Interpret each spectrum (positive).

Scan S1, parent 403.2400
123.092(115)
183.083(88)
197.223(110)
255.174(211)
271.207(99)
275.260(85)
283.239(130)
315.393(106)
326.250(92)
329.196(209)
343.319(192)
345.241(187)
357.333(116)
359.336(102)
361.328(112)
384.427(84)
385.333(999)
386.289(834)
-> Small ions: 123.092 C7H11N2+. No formula scored well. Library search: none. Observed at 19 s.

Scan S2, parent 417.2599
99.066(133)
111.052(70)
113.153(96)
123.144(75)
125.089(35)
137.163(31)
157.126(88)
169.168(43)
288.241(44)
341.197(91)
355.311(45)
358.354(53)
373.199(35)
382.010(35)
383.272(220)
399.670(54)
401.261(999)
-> Losses from the precursor: H2S to 383.272. Small ions: 99.066 C3H7N4+. No formula scored well. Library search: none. Observed at 129 s.

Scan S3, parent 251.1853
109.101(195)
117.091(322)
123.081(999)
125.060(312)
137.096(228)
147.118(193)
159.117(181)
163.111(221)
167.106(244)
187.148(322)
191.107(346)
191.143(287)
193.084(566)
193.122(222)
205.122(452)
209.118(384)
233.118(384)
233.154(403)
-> Tentative composition C12H27O5+. This spectrum alone may not be enough to confirm it. Observed at 180 s.

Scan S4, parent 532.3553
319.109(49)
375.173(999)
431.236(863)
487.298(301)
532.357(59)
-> Losses from the precursor: C2H7N to 487.298. Formula candidates: C31H51NO4P+ (100% of fragment height). The first would be C31H50NO4P as [M+H]+. Under C31H51NO4P+: fragment formulas: 487.298 C29H44O4P+, 431.236 C25H36O4P+, 375.173 C21H28O4P+, 319.109 C17H20O4P+. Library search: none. Observed at 364 s.

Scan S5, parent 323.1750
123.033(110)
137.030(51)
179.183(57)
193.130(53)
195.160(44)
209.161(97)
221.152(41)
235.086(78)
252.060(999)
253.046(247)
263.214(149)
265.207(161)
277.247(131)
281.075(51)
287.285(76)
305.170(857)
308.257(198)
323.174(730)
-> Ion formula C20H23N2O2+; adduct and structure open. This scan alone may not settle the call. Much of the strong signal is not assigned to this ion. Observed at 451 s.

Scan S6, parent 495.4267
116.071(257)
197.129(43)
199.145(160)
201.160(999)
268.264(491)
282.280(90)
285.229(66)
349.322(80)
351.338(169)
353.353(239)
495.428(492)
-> Formula candidates: C28H55N4O3+ (97% of fragment height). The first would be C28H54N4O3 as [M+H]+. Under C28H55N4O3+: fragment formulas: 353.353 C22H45N2O+, 351.338 C22H43N2O+, 349.322 C22H41N2O+, 285.229 C14H29N4O2+, 282.280 C18H36NO+, 268.264 C17H34NO+, 201.160 C10H21N2O2+, 199.145 C10H19N2O2+, 197.129 C10H17N2O2+, 116.071 C5H10NO2+. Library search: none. Observed at 510 s.

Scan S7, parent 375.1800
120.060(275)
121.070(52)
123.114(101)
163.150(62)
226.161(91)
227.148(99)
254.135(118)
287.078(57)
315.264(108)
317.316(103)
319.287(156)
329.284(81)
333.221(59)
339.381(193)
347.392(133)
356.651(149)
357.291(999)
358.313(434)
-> Ion formula C22H23N4O2+; adduct and structure open. This scan alone may not settle the call. Much of the strong signal is not assigned to this ion. Observed at 600 s.

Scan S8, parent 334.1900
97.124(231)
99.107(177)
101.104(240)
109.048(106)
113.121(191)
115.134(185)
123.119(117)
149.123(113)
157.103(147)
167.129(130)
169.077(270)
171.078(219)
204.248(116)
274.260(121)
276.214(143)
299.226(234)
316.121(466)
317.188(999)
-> Small ions: 167.129 C8H15N4+. No formula scored well. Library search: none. Observed at 695 s.

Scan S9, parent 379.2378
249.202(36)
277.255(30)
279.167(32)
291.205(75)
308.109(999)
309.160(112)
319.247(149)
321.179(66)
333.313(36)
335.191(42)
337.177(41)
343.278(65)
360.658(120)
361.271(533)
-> Ion formula C24H31N2O2+; adduct and structure open. This scan alone may not settle the call. Much of the strong signal is not assigned to this ion. Observed at 697 s.

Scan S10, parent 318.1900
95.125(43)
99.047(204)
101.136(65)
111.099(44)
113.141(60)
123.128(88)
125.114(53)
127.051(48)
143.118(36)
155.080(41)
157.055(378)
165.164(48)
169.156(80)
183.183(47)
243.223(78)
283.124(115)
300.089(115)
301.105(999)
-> Ion formula C15H28NO6+; adduct and structure open. This scan alone may not settle the call. Much of the strong signal is not assigned to this ion. Observed at 765 s.

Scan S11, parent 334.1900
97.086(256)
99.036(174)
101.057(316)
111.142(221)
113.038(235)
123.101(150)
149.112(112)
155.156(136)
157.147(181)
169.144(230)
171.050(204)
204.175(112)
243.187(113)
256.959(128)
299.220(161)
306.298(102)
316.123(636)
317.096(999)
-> Small ions: 113.038 C9H5+. No formula scored well. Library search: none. Observed at 768 s.

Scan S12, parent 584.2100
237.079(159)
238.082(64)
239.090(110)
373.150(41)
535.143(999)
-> Formula candidates: C28H35NNaO11+ (91% of fragment height). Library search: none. Observed at 881 s.

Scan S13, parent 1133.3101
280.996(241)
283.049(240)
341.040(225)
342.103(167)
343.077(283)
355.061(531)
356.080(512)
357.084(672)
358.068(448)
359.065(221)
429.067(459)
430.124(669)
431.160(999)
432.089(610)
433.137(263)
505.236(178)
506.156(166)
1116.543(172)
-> Reads as siloxane background ion. This scan alone may not settle the call. Observed at 1539 s.

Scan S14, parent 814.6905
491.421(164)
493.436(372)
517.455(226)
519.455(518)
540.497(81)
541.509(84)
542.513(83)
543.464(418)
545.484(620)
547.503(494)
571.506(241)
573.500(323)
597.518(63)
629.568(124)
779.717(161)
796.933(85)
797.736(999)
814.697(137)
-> Tentative composition C51H92NO6+. Observed at 1563 s.

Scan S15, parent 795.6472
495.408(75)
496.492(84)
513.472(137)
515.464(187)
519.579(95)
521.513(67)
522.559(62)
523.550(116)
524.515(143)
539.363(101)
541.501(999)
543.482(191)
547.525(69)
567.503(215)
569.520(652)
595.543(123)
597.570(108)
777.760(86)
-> Ion formula C49H88NaO6+; adduct and structure open. This scan alone may not settle the call. Observed at 1581 s.

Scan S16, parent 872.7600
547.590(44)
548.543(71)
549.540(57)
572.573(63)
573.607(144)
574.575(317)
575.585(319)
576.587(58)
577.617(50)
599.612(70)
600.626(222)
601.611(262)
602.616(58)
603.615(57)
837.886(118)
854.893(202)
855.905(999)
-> Tentative composition C55H100NO6+. The selected precursor is its M+2 isotope peak. Observed at 1618 s.

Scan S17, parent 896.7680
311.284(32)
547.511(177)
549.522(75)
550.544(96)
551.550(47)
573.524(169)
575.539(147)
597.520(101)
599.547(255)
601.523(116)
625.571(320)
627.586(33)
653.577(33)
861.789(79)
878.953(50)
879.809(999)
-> Tentative composition C57H102NO6+. Observed at 1626 s.

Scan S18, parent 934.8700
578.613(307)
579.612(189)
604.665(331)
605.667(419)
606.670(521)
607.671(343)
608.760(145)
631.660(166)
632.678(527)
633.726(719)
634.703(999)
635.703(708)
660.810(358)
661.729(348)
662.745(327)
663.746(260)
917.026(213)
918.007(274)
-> Ion formula C59H114NO6+; adduct and structure open. The selected precursor is its M+2 isotope peak. Observed at 1780 s.

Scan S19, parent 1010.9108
599.531(53)
627.523(112) C40H69NO4+•
633.596(170) C45H77O+
659.636(40)
661.760(113) C47H97+
681.587(40)
687.652(999) C42H87O6+
689.659(65)
709.660(55)
711.672(136)
713.686(39)
715.696(75) C48H91O3+
737.691(65)
739.700(56) C50H91O3+
975.928(96)
993.303(66)
993.948(857)
1010.915(50) C65H120NO6+ (precursor)
-> Tentative composition C65H120NO6+. Observed at 1800 s.

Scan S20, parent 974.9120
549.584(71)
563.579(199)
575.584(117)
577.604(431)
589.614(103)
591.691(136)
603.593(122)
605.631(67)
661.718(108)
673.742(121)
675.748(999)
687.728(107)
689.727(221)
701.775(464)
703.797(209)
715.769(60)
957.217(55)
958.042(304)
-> Tentative composition C62H120NO6+. Observed at 1847 s.

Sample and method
Source: Homo sapiens
Mass spectrometer: LTQ Orbitrap Velos
Preparation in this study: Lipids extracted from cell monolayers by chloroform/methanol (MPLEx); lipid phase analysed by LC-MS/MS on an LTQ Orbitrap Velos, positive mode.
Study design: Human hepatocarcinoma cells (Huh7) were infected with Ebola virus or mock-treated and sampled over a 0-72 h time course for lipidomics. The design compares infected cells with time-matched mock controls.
Time: 72 h
Extract: chloroform/methanol lipid phase (MPLEx)
Treatment: Ebola virus infection
Material: hepatocarcinoma cell line cells
Method: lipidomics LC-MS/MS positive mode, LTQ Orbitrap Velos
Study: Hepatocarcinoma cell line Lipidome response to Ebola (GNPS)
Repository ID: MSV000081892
